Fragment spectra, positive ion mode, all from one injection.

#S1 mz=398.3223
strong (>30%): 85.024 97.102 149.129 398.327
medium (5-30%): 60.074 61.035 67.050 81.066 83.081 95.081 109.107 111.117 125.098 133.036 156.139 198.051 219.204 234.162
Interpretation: Best ion formula, uncertain: C23H44NO4+. This scan alone may not settle the call. Much of the strong signal is not assigned to this ion. RT = 102 s

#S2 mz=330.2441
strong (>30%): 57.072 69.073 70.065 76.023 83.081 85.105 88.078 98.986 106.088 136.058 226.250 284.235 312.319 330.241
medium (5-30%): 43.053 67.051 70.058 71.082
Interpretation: Low-mass fragments fit 70.065 C4H8N+. Possible markers: 70.065 (proline immonium). The spectrum may be mixed. RT = 103 s

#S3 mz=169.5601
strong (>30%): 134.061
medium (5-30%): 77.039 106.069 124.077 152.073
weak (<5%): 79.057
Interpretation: No confident match or formula. The spectrum may be mixed. RT = 103 s

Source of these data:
Species: Homo sapiens
Mass spectrometer: ABI Sciex 6600 TripleTOF
Study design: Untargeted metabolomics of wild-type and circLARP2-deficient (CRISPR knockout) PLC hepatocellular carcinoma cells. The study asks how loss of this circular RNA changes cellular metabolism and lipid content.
Genotype: circLARP2 knockout
Strain: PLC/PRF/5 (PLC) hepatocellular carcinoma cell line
Material: Cultured cells
Sample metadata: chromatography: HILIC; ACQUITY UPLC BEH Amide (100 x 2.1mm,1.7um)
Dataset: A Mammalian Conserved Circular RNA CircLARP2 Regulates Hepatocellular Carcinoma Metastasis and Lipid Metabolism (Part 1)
